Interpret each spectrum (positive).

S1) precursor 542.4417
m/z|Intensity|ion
81.0701|55|C6H9+
101.0598|16|C5H9O2+
129.0547|13|C6H9O3+
149.0963|21|C10H13O+
163.1120|17|C11H15O+
167.1069|48|C10H15O2+
191.1068|32|C12H15O2+
209.1174|100|C12H17O3+
227.1279|18|C12H19O4+
507.4049|24|C31H55O5+
Assignment: Likely formula C31H56O6 ([M+NH4]+, ion C31H60NO6+). This scan alone may not settle the call. (p = 0.77). Observed at 374 s.

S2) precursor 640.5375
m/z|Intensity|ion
57.0704|24|C4H9+
71.0859|25|C5H11+
73.0651|7|C4H9O+
83.0857|6|C6H11+
85.1014|20|C6H13+
87.0442|11|C4H7O2+
89.0599|100|
97.1014|8|C7H13+
133.0861|48|
177.1124|14|
Assignment: Tentatively CCCCCCCCCCCCCCCCCCOCCOCCOCCOCCOCCOCCOCCOCCO or a related isomer (C34H70O9, [M+NH4]+). Likely class: Organooxygen compounds. (p = 0.60). Observed at 375 s.
Structure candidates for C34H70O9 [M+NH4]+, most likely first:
  CCCCCCCCCCCCCCCCCCOCCOCCOCCOCCOCCOCCOCCOCCO (60%)
  something else (40%)

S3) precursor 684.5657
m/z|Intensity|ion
57.0704|26|C4H9+
71.0859|27|C5H11+
73.0651|8|C4H9O+
83.0857|8|C6H11+
85.1014|18|C6H13+
87.0442|11|C4H7O2+
89.0599|100|
97.1014|9|C7H13+
133.0860|55|
177.1123|17|
Assignment: Tentatively CCCCCCCCCCCCCCCCCCOCCOCCOCCOCCOCCOCCOCCOCCOCCO or a related isomer (C36H74O10, [M+NH4]+). Likely class: Organooxygen compounds. (p = 0.54). Observed at 374 s.
Structure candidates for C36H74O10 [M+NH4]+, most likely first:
  CCCCCCCCCCCCCCCCCCOCCOCCOCCOCCOCCOCCOCCOCCOCCO (54%)
  something else (46%)

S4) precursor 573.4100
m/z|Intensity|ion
57.0704|2|
81.0701|3|
95.0856|3|
123.0805|4|
309.2785|17|C20H37O2+
310.2816|6|
317.1724|100|C17H26NaO4+
318.1758|5|
369.3376|2|
573.4128|21|C33H58NaO6+ precursor
Assignment: Likely formula C33H58O6 ([M+Na]+, ion C33H58NaO6+). This scan alone may not settle the call. (p = 0.76). Observed at 372 s.

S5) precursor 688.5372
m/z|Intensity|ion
95.0856|24|C7H11+
97.1013|71|C7H13+
125.0962|100|
189.1122|82|C9H17O4+
227.1280|67|C12H19O4+
245.1385|25|C12H21O5+
341.3055|32|C21H41O3+
369.2278|49|C20H33O6+
387.2379|50|C20H35O7+
511.3997|26|C30H55O6+
Assignment: Tentative composition C38H74NO9+. Observed at 373 s.

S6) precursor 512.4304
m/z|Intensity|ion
85.0649|36|C5H9O+
99.0441|100|C5H7O2+
101.0598|40|C5H9O2+
113.0598|33|C6H9O2+
133.1012|54|
147.1169|22|C11H15+
151.1119|17|C10H15O+
175.1118|63|C12H15O+
193.1224|72|C12H17O2+
211.1330|83|C12H19O3+
Assignment: Likely formula C30H54O5 ([M+NH4]+, ion C30H58NO5+). (p = 0.78). Observed at 375 s.

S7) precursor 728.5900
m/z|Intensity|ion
57.0704|27|C4H9+
71.0859|31|C5H11+
81.0701|14|C6H9+
85.1014|20|C6H13+
87.0442|15|C4H7O2+
89.0599|100|
95.0856|14|C7H11+
99.0442|19|C5H7O2+
133.0860|51|
177.1126|15|
Assignment: Likely formula C38H78O11 ([M+NH4]+, ion C38H82NO11+). This scan alone may not settle the call. (p = 0.75). Observed at 374 s.
Structure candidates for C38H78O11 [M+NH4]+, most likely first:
  CCCCCCCCCCCCCOCC(C)OCC(C)OCC(C)OCC(C)OCC(C)OCCOCCOCCOCCOCCO (17%)
  CCCCCCCCCCCCOCC(C)OCC(C)OCC(C)OCC(C)OCC(C)OCC(C)OCCOCCOCCOCCO (6%)
  CCCCCCCCCCCCCCOCC(C)OCC(C)OCC(C)OCC(C)OCCOCCOCCOCCOCCOCCO (3%)
  something else (74%)

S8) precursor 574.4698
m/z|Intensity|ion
71.0858|37|C5H11+
81.0700|30|C6H9+
97.1014|35|C7H13+
125.0960|47|
189.1122|40|C9H17O4+
227.1282|97|C12H19O4+
317.1718|100|
318.1754|38|
369.3364|41|C23H45O3+
539.4324|61|C32H59O6+
Assignment: Composition C32H64NO7+; not identified further. Likely class: Glycerolipids. This scan alone may not settle the call. (p = 0.93). Observed at 375 s.

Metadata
Source: Homo sapiens
Mass spectrometer: Q Exactive
Extract: ethanol-water (9:1)
Clinical group: healthy
Method: C18 positive ESI, Q Exactive
Material: vagina
Title: Amerindians UrbanizationGradient
